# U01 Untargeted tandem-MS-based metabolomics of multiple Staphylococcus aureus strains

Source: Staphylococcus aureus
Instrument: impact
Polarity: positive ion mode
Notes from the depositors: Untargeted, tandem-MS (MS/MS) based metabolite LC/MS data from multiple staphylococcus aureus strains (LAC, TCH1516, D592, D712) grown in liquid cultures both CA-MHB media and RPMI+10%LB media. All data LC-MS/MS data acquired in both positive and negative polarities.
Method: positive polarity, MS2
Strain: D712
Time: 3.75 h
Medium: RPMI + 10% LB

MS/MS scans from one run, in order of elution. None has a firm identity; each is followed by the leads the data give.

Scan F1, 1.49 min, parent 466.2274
strong (>30%): 338.175 [C13H25N5NaO4+] 466.227 [C19H33N5NaO7+ precursor]
medium (5-30%): 138.054 [C7H8NO2+] 239.136 241.122 [C16H17O2+] 261.127 266.113 [C12H16N3O4+] 308.150 308.177 319.176 320.170 339.148 [C14H24N2NaO6+] 339.178 392.210 421.213 422.194 436.215 [C18H31N5NaO6+] 436.244 449.206 450.206
weak (<5%): 162.070 173.134 201.114 282.075 332.158 340.163 391.197 437.219
Result: Ion C19H33N5NaO7+, likely [M+Na]+ of C19H33N5O7; structure open. A better scan would help confirm this.

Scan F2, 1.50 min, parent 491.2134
strong (>30%): 171.074 182.044 [C8H8NO4+] 229.155 [C11H21N2O3+]
medium (5-30%): 86.088 102.035 118.092 130.051 [C5H8NO3+] 136.036 136.076 [C8H10NO+] 157.070 [C5H9N4O2+] 164.032 183.149 [C10H19N2O+] 198.088 199.066 217.135 [C10H21N2OS+] 230.165 231.176 [C13H27OS+] 233.104 244.094 244.126 246.042 [C9H12NO5S+] 247.054 263.077 279.088 [C11H19O6S+] 341.169 392.169 410.198 427.222
Result: Ion C20H35N4O8S+, likely [M+H]+ of C20H34N4O8S; structure open. A better scan would help confirm this.

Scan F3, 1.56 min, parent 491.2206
strong (>30%): 182.044 [C8H8NO4+] 199.071 [C8H11N2O4+] 229.161 [C13H25OS+]
medium (5-30%): 88.049 98.061 102.068 136.038 [C7H6NO2+] 136.075 [C8H10NO+] 141.102 [C7H13N2O+] 153.072 [C9H13S+] 154.049 [C7H8NO3+] 157.051 [C8H5N4+] 171.069 [C6H11N4S+] 171.083 [C9H15OS+] 181.059 [C8H9N2O3+] 183.045 183.148 [C10H19N2O+] 213.109 [C6H17N2O6+] 217.058 230.163 244.140 245.108 245.163 [C15H21N2O+] 246.044 [C9H12NO5S+] 246.138 263.082 341.225 365.188
Result: Ion C20H35N4O8S+, likely [M+H]+ of C20H34N4O8S; structure open. A better scan would help confirm this.

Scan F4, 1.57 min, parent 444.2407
strong (>30%): 130.050 [C5H8NO3+] 147.076 [C5H11N2O3+] 173.129 244.129 [C10H18N3O4+] 245.118
medium (5-30%): 86.096 [C5H12N+] 87.061 102.066 [C3H8N3O+] 130.014 131.052 148.077 199.092 [C5H15N2O6+] 199.119 [C8H15N4O2+] 201.148 [C11H21O3+] 226.124 227.106 [C15H15O2+] 231.100 [C14H15O3+] 246.112 263.117
weak (<5%): 116.072 128.099 129.103 141.069 [C11H9+] 200.146 201.114 213.077 [C11H9N4O+] 232.100 244.198
Result: Ion C19H34N5O7+, likely [M+H]+ of C19H33N5O7; structure open. A better scan would help confirm this.

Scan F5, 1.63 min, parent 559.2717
strong (>30%): 147.077 244.130
medium (5-30%): 198.129 201.128 [C14H17O+] 203.062 227.100 [C10H15N2O4+] 245.134 270.141
weak (<5%): 84.046 84.081 86.099 175.074 183.143 185.059 [C12H9O2+] 189.089 211.075 228.112 281.140 284.123 298.133 299.147 300.133 333.134 357.218 361.098 419.659 433.171 [C20H25N4O7+] 446.197
Result: Ion C23H39N6O10+, likely [M+H]+ of C23H38N6O10; structure open. A better scan would help confirm this.

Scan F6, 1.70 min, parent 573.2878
strong (>30%): 199.109 227.102
medium (5-30%): 120.085 187.109 211.103 [C5H15N4O5+] 215.131 216.104 217.086 [C13H13O3+] 217.138 225.125 [C16H17O+] 228.106 228.131 234.108 [C8H16N3O5+] 245.131 [C19H17+] 268.092 [C11H14N3O5+] 286.105 312.164 329.180 330.183 331.163 [C18H23N2O4+] 340.189 [C21H26NO3+] 341.181 341.210 347.190 [C14H27N4O6+] 428.209 454.240 455.252 573.293
Result: Ion C24H41N6O10+, likely [M+H]+ of C24H40N6O10; structure open.

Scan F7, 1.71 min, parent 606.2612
strong (>30%): 203.103 [C8H15N2O4+] 217.083 231.097 [C9H15N2O5+] 245.073 475.165
medium (5-30%): 132.106 140.070 [C7H10NO2+] 168.064 [C8H10NO3+] 185.094 197.131 [C15H17+] 199.072 [C8H11N2O4+] 243.140 244.139 [C9H18N5O3+] 246.076 287.128 310.104 315.107 328.112 [C13H18N3O7+] 338.111 [C6H20N5O11+] 346.107 [C9H20N3O11+] 347.127 [C10H23N2O11+] 356.110 [C14H18N3O8+] 358.158 [C15H24N3O7+] 374.123 376.172 396.092 441.197 457.160
Result: Ion C24H40N5O13+, likely [M+H]+ of C24H39N5O13; structure open.

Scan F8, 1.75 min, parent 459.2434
strong (>30%): 197.128 [C10H17N2O2+] 261.122
medium (5-30%): 84.044 [C4H6NO+] 107.047 129.100 136.075 [C8H10NO+] 154.067 155.080 [C7H11N2O2+] 187.143 [C9H19N2O2+] 197.102 215.136 217.116 [C9H17N2O4+] 218.121 233.130 [C18H17+] 245.110 [C5H17N4O7+] 262.126
weak (<5%): 101.074 102.020 113.073 143.127 147.074 189.099 199.112 [C14H15O+] 213.080 [C4H13N4O6+] 226.150 234.132 242.113 [C10H16N3O4+] 360.677
Result: Ion C20H35N4O8+, likely [M+H]+ of C20H34N4O8; structure open. Class: Polypeptides. A better scan would help confirm this.
Structure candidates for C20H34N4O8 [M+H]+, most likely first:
CCC(C)C(NC(=O)C(N)CCC(=O)O)C(=O)N1CCCC1C(=O)NC(C(=O)O)C(C)O (in silico), p=8%
CC(C)CC(NC(=O)C(N)CCC(=O)O)C(=O)N1CCCC1C(=O)NC(C(=O)O)C(C)O (in silico), p=5%
something else, p=87%

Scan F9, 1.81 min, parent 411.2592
strong (>30%): 213.123 [C10H17N2O3+]
medium (5-30%): 116.071 [C5H10NO2+] 171.149 [C9H19N2O+] 214.126
Result: [M+H]+ of C20H34N4O5; probably CC(C)C(N)C(=O)NC(C(=O)N1CCCC1C(=O)N1CCCC1C(=O)O)C(C)C or a near isomer. Class: Polypeptides.
Structure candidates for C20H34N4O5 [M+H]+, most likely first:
CC(C)C(N)C(=O)NC(C(=O)N1CCCC1C(=O)N1CCCC1C(=O)O)C(C)C, p=78%
something else, p=22%

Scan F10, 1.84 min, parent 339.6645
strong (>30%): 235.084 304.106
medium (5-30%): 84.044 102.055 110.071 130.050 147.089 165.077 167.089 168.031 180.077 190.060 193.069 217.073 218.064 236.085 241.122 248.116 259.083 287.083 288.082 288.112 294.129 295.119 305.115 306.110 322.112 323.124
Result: Low-mass fragments fit 102.055 C4H8NO2+, 84.044 C4H6NO+. Formula: undetermined. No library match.

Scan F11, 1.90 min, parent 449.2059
strong (>30%): 116.070 [C5H10NO2+] 130.087 [C6H12NO2+] 175.108 [C7H15N2O3+] 185.091 [C8H13N2O3+] 203.102 [C8H15N2O4+] 247.110 [C10H19N2O3S+]
medium (5-30%): 104.051 [C4H10NS+] 112.071 141.065 [C6H9N2O2+] 157.098 159.074 167.080 [C8H11N2O2+] 185.131 [C14H17+] 186.093 187.092 196.112 204.097 [C7H14N3O4+] 205.099 244.110 272.107 316.128
weak (<5%): 139.083 181.097 [C9H13N2O2+] 182.084 [C6H16NO3S+] 199.111 [C14H15O+] 248.108 288.140 317.135
Result: Tentatively CSCCC(NC(=O)C(NC(=O)C(N)C(C)O)C(C)O)C(=O)N1CCCC1C(=O)O or a related isomer (C18H32N4O7S, [M+H]+).
Structure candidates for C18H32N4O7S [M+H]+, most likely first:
CSCCC(NC(=O)C(NC(=O)C(N)C(C)O)C(C)O)C(=O)N1CCCC1C(=O)O, p=59%
something else, p=41%

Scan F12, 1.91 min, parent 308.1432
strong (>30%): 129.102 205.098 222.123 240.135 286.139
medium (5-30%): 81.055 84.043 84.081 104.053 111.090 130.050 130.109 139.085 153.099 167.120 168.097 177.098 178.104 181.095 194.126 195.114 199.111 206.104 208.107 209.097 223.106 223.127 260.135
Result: Low-mass fragments fit 130.050 C5H8NO3+, 84.081 C5H10N+. Candidate ion formulas, none certain: C15H22N3O2S+, score 0.10. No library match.

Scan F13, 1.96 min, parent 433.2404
strong (>30%): 336.189 433.242 [C20H34N4NaO5+ precursor]
medium (5-30%): 130.087 [C6H12NO2+] 138.053 147.109 229.155 235.104 239.136 337.189 338.205 405.247 [C19H34N4NaO4+]
weak (<5%): 126.094 127.100 137.083 139.058 194.098 226.142 236.106 249.097 [C11H13N4O3+] 267.135 277.105 290.190 294.091 299.069 335.090 337.320 389.253 [C19H34N4NaO3+] 391.189
Result: Tentatively CC(C)C(N)C(=O)NC(C(=O)N1CCCC1C(=O)N1CCCC1C(=O)O)C(C)C or a related isomer (C20H34N4O5, [M+Na]+). Class: Polypeptides. A better scan would help confirm this.
Structure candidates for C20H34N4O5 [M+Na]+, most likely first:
CC(C)C(N)C(=O)NC(C(=O)N1CCCC1C(=O)N1CCCC1C(=O)O)C(C)C, p=61%
something else, p=39%

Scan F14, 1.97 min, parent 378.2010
strong (>30%): 136.076 [C8H10NO+]
medium (5-30%): 116.071 [C5H10NO2+] 137.078 221.102 235.144 [C13H19N2O2+]
weak (<5%): 91.054 117.072 119.050 176.086 190.125 236.146 263.142
Result: [M+H]+ of C19H27N3O5; probably Tyr-Val-Pro, CC(C)C(NC(=O)C(N)Cc1ccc(O)cc1)C(=O)N1CCCC1C(=O)O or a near isomer. Class: Carboxylic acids and derivatives.
Structure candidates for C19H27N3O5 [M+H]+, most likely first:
Tyr-Val-Pro, CC(C)C(NC(=O)C(N)Cc1ccc(O)cc1)C(=O)N1CCCC1C(=O)O, p=78%
something else, p=22%

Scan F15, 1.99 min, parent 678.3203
strong (>30%): 244.129 322.113 417.186 435.199 678.319 [C29H44N9O10+ precursor]
medium (5-30%): 130.051 147.071 227.102 235.084 245.128 294.119 304.103 305.109 323.112 332.146 333.141 357.209 389.196 407.203 408.204 418.190 436.198 661.294 [C29H41N8O10+] 675.298
weak (<5%): 167.080 [C8H11N2O2+] 345.176 411.149 431.213
Result: Ion formula probably C29H44N9O10+.

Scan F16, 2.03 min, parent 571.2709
strong (>30%): 187.108 [C8H15N2O3+] 268.093 286.106
medium (5-30%): 120.083 185.058 188.111 227.099 240.102 [C15H14NO2+] 258.109 269.095 339.166 357.182 367.153 385.168 428.207
weak (<5%): 185.088 241.049 256.128 [C11H18N3O4+] 257.134 259.118 262.099 286.171 298.117 [C16H16N3O3+] 308.152 358.191 385.125 405.991 506.221 [C23H32N5O8+]
Result: Ion C24H39N6O10+, likely [M+H]+ of C24H38N6O10; structure open.

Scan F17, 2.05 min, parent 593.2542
strong (>30%): 593.254 [C24H38N6NaO10+ precursor]
medium (5-30%): 201.125 203.100 376.697 379.157 522.214
weak (<5%): 129.098 153.105 159.069 229.097 281.183 332.142 350.171 365.181 411.742 421.149 425.184 444.249 461.075 478.185 [C19H29N5NaO8+] 483.177 [C17H28N6NaO9+] 492.201 [C20H31N5NaO8+] 523.218 524.218 549.223 565.286 567.232 [C22H36N6NaO10+] 591.302
Result: Ion C24H38N6NaO10+, likely [M+Na]+ of C24H38N6O10; structure open. This ion alone may not settle the call.

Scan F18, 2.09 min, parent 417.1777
strong (>30%): 144.085 159.091 [C10H11N2+] 256.146 303.096 [C15H15N2O5+]
medium (5-30%): 102.058 125.070 [C6H9N2O+] 130.053 130.067 136.067 145.058 155.082 [C7H11N2O2+] 160.092 169.096 [C8H13N2O2+] 170.058 209.091 [C10H13N2O3+] 229.155 244.123 247.114 257.150 270.096 [C12H16NO6+] 284.141 304.099 320.117 417.179 [C20H25N4O6+ precursor]
weak (<5%): 84.082 171.065 230.164 [C14H20N3+] 245.109
Result: [M+H]+ of C20H24N4O6; probably O=C(O)CC(NC(=O)C(Cc1c[nH]c2ccccc12)NC(=O)C1CCCN1)C(=O)O or a near isomer.
Structure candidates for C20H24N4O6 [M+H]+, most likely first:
O=C(O)CC(NC(=O)C(Cc1c[nH]c2ccccc12)NC(=O)C1CCCN1)C(=O)O, p=73%
something else, p=27%

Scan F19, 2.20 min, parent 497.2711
strong (>30%): 155.082 [C7H11N2O2+] 230.113 [C9H16N3O4+]
medium (5-30%): 127.087 [C6H11N2O+] 133.060 [C4H9N2O3+] 213.088 [C10H9N6+] 231.118
weak (<5%): 84.082 116.076 128.083 156.088 159.094 171.079 184.113 230.157 232.115 240.158 250.144 254.121 268.167 343.198 382.210
Result: Tentatively CCC(C)C(NC(=O)C1CCCN1C(=O)CN)C(=O)N1CCCC1C(=O)NC(CC(N)=O)C(=O)O or a related isomer (C22H36N6O7, [M+H]+). Class: Polypeptides.
Structure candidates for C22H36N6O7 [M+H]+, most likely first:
CCC(C)C(NC(=O)C1CCCN1C(=O)CN)C(=O)N1CCCC1C(=O)NC(CC(N)=O)C(=O)O, p=30%
CC(C)CC(NC(=O)C1CCCN1C(=O)CN)C(=O)N1CCCC1C(=O)NC(CC(N)=O)C(=O)O (in silico), p=10%
something else, p=60%
